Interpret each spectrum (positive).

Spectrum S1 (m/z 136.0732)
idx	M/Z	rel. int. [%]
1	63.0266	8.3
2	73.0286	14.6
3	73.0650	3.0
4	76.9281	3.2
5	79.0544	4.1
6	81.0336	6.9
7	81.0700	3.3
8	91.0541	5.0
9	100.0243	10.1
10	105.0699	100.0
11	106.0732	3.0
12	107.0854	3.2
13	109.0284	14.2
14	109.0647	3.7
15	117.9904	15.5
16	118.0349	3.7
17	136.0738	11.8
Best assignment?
The ion is C6H11NNaO+. Another ion of the same compound would help confirm this. Much of the strong signal is not assigned to this ion. RT 70 s.

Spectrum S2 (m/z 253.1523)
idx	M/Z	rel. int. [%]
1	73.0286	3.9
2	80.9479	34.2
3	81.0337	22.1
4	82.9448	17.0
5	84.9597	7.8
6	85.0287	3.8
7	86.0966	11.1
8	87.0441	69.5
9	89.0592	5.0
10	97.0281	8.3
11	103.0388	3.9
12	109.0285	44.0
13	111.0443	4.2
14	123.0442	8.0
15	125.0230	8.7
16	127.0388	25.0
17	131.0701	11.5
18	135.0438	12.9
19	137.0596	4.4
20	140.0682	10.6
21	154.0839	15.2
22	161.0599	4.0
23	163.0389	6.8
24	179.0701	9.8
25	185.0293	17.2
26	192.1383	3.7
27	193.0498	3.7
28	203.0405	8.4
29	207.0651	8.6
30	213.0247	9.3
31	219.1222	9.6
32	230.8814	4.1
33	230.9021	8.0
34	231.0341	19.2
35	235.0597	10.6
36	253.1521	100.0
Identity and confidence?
Ion formula probably C11H22N2NaO3+. Likely class: Carboxylic acids and derivatives. This scan alone may not settle the call. RT 69 s.
Candidates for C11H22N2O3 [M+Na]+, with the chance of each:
0.17 Leucylvaline, CC(C)CC(N)C(=O)NC(C(=O)O)C(C)C
0.05 CC(C)NCCC(=O)NC(C(=O)O)C(C)C
0.03 CCCNC(C)C(=O)NC(C(=O)O)C(C)C (in silico)
0.75 none of these
Peak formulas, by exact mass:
73.0286: C3H5O2+ loss of C8H17N2NaO
81.0337: C5H5O+ loss of C6H17N2NaO2
85.0287: C4H5O2+ loss of C7H17N2NaO
86.0966: C5H12N+ loss of C6H10NNaO3
87.0441: C4H7O2+ loss of C7H15N2NaO
97.0281: C5H5O2+ loss of C6H17N2NaO
103.0388: C4H7O3+ loss of C7H15N2Na
109.0285: C6H5O2+ loss of C5H17N2NaO
111.0443: C6H7O2+ loss of C5H15N2NaO
123.0442: C7H7O2+ loss of C4H15N2NaO
125.0230: C6H5O3+ loss of C5H17N2Na
127.0388: C6H7O3+ loss of C5H15N2Na
131.0701: C6H11O3+ loss of C5H11N2Na
135.0438: C8H7O2+ loss of C3H15N2NaO
137.0596: C8H9O2+ loss of C3H13N2NaO
140.0682: C5H11NNaO2+ loss of C6H11NO
154.0839: C6H13NNaO2+ loss of C5H9NO
253.1521: C11H22N2NaO3+ precursor

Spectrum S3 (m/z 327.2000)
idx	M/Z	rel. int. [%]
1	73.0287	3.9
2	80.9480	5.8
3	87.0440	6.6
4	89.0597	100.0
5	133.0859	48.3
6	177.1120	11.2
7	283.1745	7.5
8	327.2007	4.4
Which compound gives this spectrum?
[M+H]+ of C14H30O8, probably heptaethylene glycol, OCCOCCOCCOCCOCCOCCOCCO. Likely class: Organooxygen compounds. RT 72 s.
Candidates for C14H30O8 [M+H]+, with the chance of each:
0.73 heptaethylene glycol, OCCOCCOCCOCCOCCOCCOCCO
0.27 none of these
Peak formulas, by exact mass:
87.0440: C4H7O2+
89.0597: C4H9O2+ from *CCOCCO
177.1120: C8H17O4+ from *CCOCCOCCOCCO
283.1745: C12H27O7+ loss of C2H4O
327.2007: C14H31O8+ precursor

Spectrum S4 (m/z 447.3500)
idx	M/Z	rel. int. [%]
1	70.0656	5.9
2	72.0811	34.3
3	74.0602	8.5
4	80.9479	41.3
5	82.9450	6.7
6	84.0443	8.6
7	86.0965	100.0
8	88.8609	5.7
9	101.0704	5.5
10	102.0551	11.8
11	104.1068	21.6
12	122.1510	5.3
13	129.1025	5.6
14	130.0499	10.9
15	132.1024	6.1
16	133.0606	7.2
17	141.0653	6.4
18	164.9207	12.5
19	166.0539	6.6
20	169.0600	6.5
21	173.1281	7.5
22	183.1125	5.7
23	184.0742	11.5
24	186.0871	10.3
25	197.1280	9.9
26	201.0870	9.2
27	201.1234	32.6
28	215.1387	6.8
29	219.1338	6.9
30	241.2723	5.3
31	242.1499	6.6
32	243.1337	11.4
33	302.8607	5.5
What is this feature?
By mass alone: 141.0653 C6H9N2O2+, 132.1024 C6H14NO2+, 130.0499 C5H8NO3+, 129.1025 C6H13N2O+, 104.1068 C5H14NO+, 102.0551 C4H8NO2+, 101.0704 C4H9N2O+, 86.0965 C5H12N+, 84.0443 C4H6NO+, 74.0602 C3H8NO+, 72.0811 C4H10N+, 70.0656 C4H8N+. No confident formula. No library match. RT 63 s.

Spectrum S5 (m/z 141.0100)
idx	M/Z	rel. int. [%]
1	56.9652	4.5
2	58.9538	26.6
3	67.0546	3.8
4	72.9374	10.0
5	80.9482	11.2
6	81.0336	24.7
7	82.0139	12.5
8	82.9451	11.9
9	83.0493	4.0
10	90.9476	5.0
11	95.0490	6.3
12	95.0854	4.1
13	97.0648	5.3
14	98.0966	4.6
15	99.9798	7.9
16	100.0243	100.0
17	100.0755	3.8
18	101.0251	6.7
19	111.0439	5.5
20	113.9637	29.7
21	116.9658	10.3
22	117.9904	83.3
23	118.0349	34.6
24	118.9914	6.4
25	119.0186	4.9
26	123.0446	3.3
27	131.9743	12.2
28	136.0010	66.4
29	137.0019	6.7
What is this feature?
By mass alone: 81.0336 C5H5O+. No confident formula. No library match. RT 63 s.

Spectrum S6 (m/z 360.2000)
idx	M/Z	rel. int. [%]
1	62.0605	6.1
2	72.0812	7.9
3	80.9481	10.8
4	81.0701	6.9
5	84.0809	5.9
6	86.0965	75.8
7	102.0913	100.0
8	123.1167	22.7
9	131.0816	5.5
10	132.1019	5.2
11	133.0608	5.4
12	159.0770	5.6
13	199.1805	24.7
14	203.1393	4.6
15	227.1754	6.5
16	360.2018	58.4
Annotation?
By mass alone: 132.1019 C6H14NO2+, 131.0816 C5H11N2O2+, 123.1167 C9H15+, 102.0913 C5H12NO+, 86.0965 C5H12N+, 84.0809 C5H10N+, 81.0701 C6H9+, 72.0812 C4H10N+, 62.0605 C2H8NO+. Tentative formulas, best first: C17H30NO7+ (59% of fragment height). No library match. RT 64 s.

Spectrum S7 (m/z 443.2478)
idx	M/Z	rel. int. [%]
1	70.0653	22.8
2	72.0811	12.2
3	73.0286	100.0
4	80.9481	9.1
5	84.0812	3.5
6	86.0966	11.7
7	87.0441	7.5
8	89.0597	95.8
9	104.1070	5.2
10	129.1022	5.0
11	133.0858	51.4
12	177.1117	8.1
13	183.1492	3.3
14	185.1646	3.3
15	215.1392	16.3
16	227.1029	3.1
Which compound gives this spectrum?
C20H35N4O7+; most likely C20H34N4O7 as [M+H]+. No structure assigned. This scan alone may not settle the call. RT 79 s.
Peak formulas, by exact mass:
70.0653: C4H8N+
72.0811: C4H10N+
73.0286: C3H5O2+
86.0966: C5H12N+
87.0441: C4H7O2+
89.0597: C4H9O2+
104.1070: C5H14NO+
129.1022: C6H13N2O+
177.1117: C8H17O4+
215.1392: C10H19N2O3+

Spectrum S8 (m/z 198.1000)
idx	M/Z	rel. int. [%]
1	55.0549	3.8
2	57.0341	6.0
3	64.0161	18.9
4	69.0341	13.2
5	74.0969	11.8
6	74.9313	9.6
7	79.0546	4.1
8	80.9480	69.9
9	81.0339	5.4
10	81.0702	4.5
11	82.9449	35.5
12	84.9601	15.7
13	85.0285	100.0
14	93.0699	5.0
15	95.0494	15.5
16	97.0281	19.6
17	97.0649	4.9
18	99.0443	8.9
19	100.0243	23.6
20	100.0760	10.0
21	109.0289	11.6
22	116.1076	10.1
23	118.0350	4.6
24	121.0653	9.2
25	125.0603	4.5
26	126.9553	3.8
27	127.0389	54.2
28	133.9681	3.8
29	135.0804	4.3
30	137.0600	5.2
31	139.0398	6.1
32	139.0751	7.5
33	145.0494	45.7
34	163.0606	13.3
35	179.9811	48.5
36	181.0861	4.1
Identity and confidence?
By mass alone: 137.0600 C8H9O2+, 127.0389 C6H7O3+, 121.0653 C8H9O+, 116.1076 C6H14NO+, 74.0969 C4H12N+. No confident formula. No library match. RT 69 s.

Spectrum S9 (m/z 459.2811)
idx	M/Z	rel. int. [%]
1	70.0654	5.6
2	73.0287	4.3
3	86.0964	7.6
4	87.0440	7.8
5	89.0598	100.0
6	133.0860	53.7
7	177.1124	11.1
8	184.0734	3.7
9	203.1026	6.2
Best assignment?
Tentatively decaethylene glycol, OCCOCCOCCOCCOCCOCCOCCOCCOCCOCCO (C20H42O11, [M+H]+). Likely class: Organooxygen compounds. RT 65 s.
Candidates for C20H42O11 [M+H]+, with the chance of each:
0.66 decaethylene glycol, OCCOCCOCCOCCOCCOCCOCCOCCOCCOCCO
0.34 none of these
Peak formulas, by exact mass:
73.0287: C3H5O2+
87.0440: C4H7O2+
89.0598: C4H9O2+
177.1124: C8H17O4+

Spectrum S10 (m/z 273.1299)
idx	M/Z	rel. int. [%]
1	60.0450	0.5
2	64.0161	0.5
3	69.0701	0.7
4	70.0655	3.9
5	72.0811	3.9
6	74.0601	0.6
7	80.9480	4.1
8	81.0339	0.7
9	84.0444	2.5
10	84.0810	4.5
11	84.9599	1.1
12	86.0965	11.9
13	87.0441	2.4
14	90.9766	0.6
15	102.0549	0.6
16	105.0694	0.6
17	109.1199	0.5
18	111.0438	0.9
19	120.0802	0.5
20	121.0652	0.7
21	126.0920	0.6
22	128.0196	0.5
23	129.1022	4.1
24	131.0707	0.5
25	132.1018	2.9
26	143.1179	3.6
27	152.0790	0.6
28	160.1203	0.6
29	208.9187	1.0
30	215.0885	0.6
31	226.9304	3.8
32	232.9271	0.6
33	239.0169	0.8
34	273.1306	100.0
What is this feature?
By mass alone: 121.0652 C8H9O+, 87.0441 C4H7O2+, 81.0339 C5H5O+, 72.0811 C4H10N+, 70.0655 C4H8N+, 69.0701 C5H9+. No confident formula. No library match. RT 80 s.

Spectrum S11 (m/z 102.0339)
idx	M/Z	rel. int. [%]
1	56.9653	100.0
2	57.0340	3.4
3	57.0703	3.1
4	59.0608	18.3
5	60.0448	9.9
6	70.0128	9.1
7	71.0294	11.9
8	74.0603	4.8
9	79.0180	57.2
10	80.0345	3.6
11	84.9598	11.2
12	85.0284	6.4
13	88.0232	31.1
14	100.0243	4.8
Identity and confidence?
No confident formula. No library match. RT 66 s.

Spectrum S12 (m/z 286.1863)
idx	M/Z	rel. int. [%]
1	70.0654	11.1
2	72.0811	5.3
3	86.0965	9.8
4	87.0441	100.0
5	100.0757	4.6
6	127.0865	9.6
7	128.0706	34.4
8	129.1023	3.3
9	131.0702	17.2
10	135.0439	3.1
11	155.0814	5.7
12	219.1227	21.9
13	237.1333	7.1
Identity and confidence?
Ion formula probably C11H28NO7+. RT 79 s.
Peak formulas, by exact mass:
87.0441: C4H7O2+ loss of C7H21NO5
131.0702: C6H11O3+ loss of C5H17NO4
219.1227: C10H19O5+ loss of CH9NO2
237.1333: C10H21O6+ loss of CH7NO

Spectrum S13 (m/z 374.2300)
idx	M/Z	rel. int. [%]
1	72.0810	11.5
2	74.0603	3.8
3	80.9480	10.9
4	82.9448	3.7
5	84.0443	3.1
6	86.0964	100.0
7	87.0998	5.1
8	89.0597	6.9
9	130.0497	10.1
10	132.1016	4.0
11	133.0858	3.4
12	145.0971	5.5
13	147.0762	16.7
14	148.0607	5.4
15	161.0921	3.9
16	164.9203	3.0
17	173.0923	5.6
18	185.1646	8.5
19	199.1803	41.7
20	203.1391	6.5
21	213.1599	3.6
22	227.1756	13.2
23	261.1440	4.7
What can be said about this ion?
[M+H]+ of C17H31N3O6; a weak lead is Ile-Ile-Glu, CCC(C)C(N)C(=O)NC(C(=O)NC(CCC(=O)O)C(=O)O)C(C)CC or something close to it. RT 73 s.
Candidates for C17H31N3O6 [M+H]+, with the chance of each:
0.16 Ile-Ile-Glu, CCC(C)C(N)C(=O)NC(C(=O)NC(CCC(=O)O)C(=O)O)C(C)CC
0.10 Leu-Leu-Glu, CC(C)CC(N)C(=O)NC(CC(C)C)C(=O)NC(CCC(=O)O)C(=O)O
0.07 Ile-Leu-Glu, CCC(C)C(N)C(=O)NC(CC(C)C)C(=O)NC(CCC(=O)O)C(=O)O
0.05 Leu-Ile-Glu, CCC(C)C(NC(=O)C(N)CC(C)C)C(=O)NC(CCC(=O)O)C(=O)O
0.62 none of these
Peak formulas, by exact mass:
72.0810: C4H10N+
86.0964: C5H12N+
89.0597: C4H9O2+
130.0497: C5H8NO3+
132.1016: C6H14NO2+
145.0971: C6H13N2O2+
147.0762: C5H11N2O3+
148.0607: C5H10NO4+
173.0923: C7H13N2O3+
185.1646: C10H21N2O+ loss of C7H11NO5
199.1803: C11H23N2O+ loss of C6H9NO5
203.1391: C9H19N2O3+ loss of C8H13NO3
227.1756: C12H23N2O2+ loss of C5H9NO4
261.1440: C11H21N2O5+ loss of C6H11NO

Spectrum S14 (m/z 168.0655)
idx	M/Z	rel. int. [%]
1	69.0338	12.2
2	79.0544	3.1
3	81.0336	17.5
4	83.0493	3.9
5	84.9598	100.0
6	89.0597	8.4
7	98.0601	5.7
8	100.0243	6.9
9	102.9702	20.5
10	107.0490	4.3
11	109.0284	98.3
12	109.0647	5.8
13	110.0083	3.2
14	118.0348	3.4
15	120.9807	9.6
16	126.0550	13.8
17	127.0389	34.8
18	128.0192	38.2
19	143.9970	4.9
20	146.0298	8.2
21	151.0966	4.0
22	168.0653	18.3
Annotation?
The ion is C8H10NO3+. RT 68 s.
Peak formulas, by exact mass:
69.0338: C4H5O+ loss of C4H5NO2
81.0336: C5H5O+ loss of C3H5NO2
98.0601: C5H8NO+ loss of C3H2O2
107.0490: C7H7O+ loss of CH3NO2
109.0284: C6H5O2+ loss of C2H5NO
109.0647: C7H9O+ loss of CHNO2
126.0550: C6H8NO2+ loss of C2H2O
127.0389: C6H7O3+ loss of C2H3N
168.0653: C8H10NO3+ precursor

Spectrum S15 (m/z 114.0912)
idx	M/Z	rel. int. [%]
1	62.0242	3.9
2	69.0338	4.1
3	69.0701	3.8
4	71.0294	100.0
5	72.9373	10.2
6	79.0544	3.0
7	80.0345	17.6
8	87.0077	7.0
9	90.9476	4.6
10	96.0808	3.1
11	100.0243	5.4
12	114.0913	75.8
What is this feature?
Ion formula probably C6H12NO+. Much of the strong signal is not assigned to this ion. RT 78 s.

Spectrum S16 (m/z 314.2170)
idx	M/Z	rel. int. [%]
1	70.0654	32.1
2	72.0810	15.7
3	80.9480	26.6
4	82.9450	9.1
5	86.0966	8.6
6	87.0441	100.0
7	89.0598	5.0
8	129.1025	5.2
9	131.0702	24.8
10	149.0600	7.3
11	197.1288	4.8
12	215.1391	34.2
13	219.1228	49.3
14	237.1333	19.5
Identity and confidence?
By mass alone: 129.1025 C6H13N2O+, 89.0598 C4H9O2+, 87.0441 C4H7O2+, 86.0966 C5H12N+, 72.0810 C4H10N+, 70.0654 C4H8N+. No confident formula. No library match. RT 71 s.

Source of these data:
Source given for the study: environmental samples
Acquired on: Q Exactive
Study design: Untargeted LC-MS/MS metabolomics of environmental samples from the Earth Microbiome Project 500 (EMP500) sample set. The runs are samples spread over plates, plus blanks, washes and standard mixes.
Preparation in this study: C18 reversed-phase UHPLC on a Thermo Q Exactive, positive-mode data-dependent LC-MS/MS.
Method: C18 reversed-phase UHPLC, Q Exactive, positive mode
Title: EMP 500 Metabolomics
